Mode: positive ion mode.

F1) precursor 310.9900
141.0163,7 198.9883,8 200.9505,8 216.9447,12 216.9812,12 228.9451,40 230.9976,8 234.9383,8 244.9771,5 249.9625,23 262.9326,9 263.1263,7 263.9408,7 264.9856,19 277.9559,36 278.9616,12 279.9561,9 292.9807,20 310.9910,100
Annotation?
Reads as inorganic or metal-containing ion. Confidence 0.80. Elutes at 499 s.

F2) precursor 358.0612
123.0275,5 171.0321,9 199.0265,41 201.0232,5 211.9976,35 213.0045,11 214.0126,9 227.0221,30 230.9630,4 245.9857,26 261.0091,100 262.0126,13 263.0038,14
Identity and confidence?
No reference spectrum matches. Formula candidates: C14H16NO8S+ (100% of fragment height). If right, neutral C14H15NO8S, [M+H]+. Assuming C14H16NO8S+: fragment formulas: 263.0038 C12H7O5S+, 261.0091 C9H9O7S+, 213.0045 C8H5O7+, 201.0232 C8H9O4S+, 171.0321 C4H11O5S+, 123.0275 C7H7S+. Elutes at 376 s.

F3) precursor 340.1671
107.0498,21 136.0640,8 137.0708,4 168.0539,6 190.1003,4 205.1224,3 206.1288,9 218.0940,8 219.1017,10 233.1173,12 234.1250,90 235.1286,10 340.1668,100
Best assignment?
Ion C19H22N3O3+, likely [M+H]+ of C19H21N3O3; structure open. Confidence 0.82. Elutes at 365 s.
Peak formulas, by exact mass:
  340.1668 precursor
  234.1250 C12H16N3O2+
  233.1173 C14H17O3+
  219.1017 C13H15O3+
  218.0940 C11H12N3O2+
  206.1288 C11H16N3O+
  137.0708 C7H9N2O+
  107.0498 C7H7O+

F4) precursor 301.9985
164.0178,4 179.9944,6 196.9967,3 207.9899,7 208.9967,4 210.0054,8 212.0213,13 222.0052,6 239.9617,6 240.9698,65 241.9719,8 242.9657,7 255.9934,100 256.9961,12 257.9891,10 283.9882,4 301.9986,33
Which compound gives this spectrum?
Reads as metal adduct ion. Confidence 0.57. Elutes at 418 s.

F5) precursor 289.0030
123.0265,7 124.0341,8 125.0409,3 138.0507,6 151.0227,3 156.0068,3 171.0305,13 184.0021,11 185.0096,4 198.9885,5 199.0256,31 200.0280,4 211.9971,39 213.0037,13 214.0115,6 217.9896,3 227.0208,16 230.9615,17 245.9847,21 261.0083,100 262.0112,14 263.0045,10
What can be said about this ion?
Ion C11H13O3S3+, likely [M+H]+ of C11H12O3S3; structure open. Confidence 0.84. Elutes at 451 s.
Chance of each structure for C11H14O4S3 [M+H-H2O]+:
  CSc1c(O)c(SC)c(SC)c(O)c1CC(=O)O 11%
  something else 89%
Peak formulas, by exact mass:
  261.0083 C10H13O2S3+ loss of CO
  230.9615 C8H7O2S3+ loss of C3H6O
  227.0208 C10H11O2S2+ loss of CH2OS
  213.0037 C9H9O2S2+ loss of C2H4OS
  199.0256 C9H11OS2+ loss of C2H2O2S
  198.9885 C8H7O2S2+ loss of C3H6OS
  171.0305 C8H11S2+
  123.0265 C7H7S+

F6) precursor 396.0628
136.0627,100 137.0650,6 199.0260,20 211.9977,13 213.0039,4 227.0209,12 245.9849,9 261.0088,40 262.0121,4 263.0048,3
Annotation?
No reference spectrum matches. Formula: undetermined. Elutes at 365 s.

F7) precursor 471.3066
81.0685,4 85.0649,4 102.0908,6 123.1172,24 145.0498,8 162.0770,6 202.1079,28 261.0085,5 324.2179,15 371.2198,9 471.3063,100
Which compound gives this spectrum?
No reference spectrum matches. Formula candidates: C24H43N2O7+ (93% of fragment height). Elutes at 462 s.

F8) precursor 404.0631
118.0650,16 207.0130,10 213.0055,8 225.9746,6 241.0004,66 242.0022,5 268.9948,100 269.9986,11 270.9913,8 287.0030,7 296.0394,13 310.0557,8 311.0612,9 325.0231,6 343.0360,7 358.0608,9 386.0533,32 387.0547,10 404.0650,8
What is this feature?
Best ion formula, uncertain: C19H18NO5S2+. Confidence 0.66. Elutes at 457 s.
Peak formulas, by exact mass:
  404.0650 precursor
  386.0533 C19H16NO4S2+ loss of H2O
  358.0608 C18H16NO3S2+ loss of CH2O2
  325.0231 C14H13O5S2+ loss of C5H5N
  241.0004 C10H9O3S2+
  213.0055 C9H9O2S2+
  207.0130 C10H7O3S+
  118.0650 C8H8N+

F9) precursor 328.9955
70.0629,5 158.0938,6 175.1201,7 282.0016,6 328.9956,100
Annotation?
Ion formula C11H14NaO4S3+; adduct and structure open. This ion alone may not settle the call. Elutes at 453 s.

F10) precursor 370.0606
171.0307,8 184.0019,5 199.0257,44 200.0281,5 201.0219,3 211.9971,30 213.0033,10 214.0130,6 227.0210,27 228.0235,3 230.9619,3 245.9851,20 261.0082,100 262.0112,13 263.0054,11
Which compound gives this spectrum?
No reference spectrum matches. Formula candidates: C15H16NO8S+ (100% of fragment height). Assuming C15H16NO8S+: fragment formulas: 263.0054 C12H7O5S+, 261.0082 C9H9O7S+, 199.0257 C8H7O6+, 171.0307 C7H7O5+. Elutes at 443 s.

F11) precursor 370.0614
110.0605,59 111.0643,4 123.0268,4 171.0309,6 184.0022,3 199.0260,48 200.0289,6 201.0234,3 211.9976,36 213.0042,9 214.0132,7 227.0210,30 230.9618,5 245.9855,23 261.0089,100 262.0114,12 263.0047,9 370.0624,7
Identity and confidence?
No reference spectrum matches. Formula candidates: C15H16NO8S+ (97% of fragment height). If right, neutral C15H15NO8S, [M+H]+. Assuming C15H16NO8S+: assigned ions: 263.0047 C12H7O5S+, 261.0089 C9H9O7S+, 171.0309 C7H7O5+, 123.0268 C7H7S+, 110.0605 C6H8NO+. Elutes at 384 s.

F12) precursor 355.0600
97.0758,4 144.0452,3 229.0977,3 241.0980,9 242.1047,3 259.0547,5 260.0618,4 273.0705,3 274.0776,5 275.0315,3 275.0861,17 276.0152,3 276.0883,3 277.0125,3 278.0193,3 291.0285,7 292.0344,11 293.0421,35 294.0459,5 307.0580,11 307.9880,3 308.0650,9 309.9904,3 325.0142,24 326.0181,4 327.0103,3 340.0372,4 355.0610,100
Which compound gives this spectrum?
Ion C15H19N2O2S3+, likely [M+H]+ of C15H18N2O2S3; structure open. Confidence 0.75. Elutes at 498 s.
Peak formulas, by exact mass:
  325.0142 C13H13N2O2S3+ loss of C2H6
  307.0580 C14H15N2O2S2+ loss of CH4S
  293.0421 C13H13N2O2S2+ loss of C2H6S
  276.0152 C13H10NO2S2+ loss of C2H9NS
  275.0861 C14H15N2O2S+ loss of CH4S2
  275.0315 C13H11N2OS2+ loss of C2H8OS
  273.0705 C14H13N2O2S+ loss of CH6S2
  259.0547 C13H11N2O2S+ loss of C2H8S2
  144.0452 C9H6NO+
  97.0758 C5H9N2+

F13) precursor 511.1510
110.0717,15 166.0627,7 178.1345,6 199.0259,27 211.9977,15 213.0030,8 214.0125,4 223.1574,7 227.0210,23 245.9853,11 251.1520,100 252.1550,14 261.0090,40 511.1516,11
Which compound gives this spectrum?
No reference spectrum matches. Formula candidates: C23H27O13+ (97% of fragment height); C21H27N4O9S+ (100% of fragment height). Elutes at 372 s.

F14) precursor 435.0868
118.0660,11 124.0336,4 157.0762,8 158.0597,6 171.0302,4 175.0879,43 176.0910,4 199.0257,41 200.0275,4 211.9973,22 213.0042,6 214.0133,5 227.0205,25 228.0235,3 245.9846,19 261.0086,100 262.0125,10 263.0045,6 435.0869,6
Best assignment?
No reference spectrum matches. Formula candidates: C19H19N2O8S+ (100% of fragment height). Elutes at 440 s.

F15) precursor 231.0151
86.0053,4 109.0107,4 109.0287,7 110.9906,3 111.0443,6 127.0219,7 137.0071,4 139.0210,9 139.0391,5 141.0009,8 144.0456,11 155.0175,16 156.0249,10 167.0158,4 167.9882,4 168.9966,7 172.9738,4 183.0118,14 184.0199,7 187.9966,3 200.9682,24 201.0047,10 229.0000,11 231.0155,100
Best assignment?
Ion C9H11O3S2+, likely [M+H]+ of C9H10O3S2; structure open. Confidence 0.85. Elutes at 493 s.
Chance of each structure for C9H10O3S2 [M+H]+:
  COC1=CC(=O)C(SC)=C(SC)C1=O 13%
  COC1=C(SC)C(=O)C=C(SC)C1=O (in silico) 3%
  COC1=C(SC)C(=O)C(SC)=CC1=O (in silico) 3%
  something else 81%
Peak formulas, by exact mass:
  231.0155 precursor
  201.0047 C8H9O2S2+ loss of CH2O
  200.9682 C7H5O3S2+ loss of C2H6
  183.0118 C8H7O3S+ loss of CH4S
  172.9738 C6H5O2S2+ loss of C3H6O
  168.9966 C7H5O3S+ loss of C2H6S
  167.0158 C8H7O2S+ loss of CH4OS
  155.0175 C7H7O2S+ loss of C2H4OS
  141.0009 C6H5O2S+ loss of C3H6OS
  139.0391 C7H7O3+ loss of C2H4S2
  139.0210 C7H7OS+ loss of C2H4O2S
  137.0071 C7H5OS+ loss of C2H6O2S
  127.0219 C6H7OS+
  111.0443 C6H7O2+
  110.9906 C5H3OS+
  109.0287 C6H5O2+
  109.0107 C6H5S+

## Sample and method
Organism or sample type: Burkholderia
Instrument: impact
Strain: Burkholderia cenocepacia J2315
Medium: LB
Time: 24 h
Extract: ethyl acetate
Dataset: Burkholderia trimethoprim LB
Accession: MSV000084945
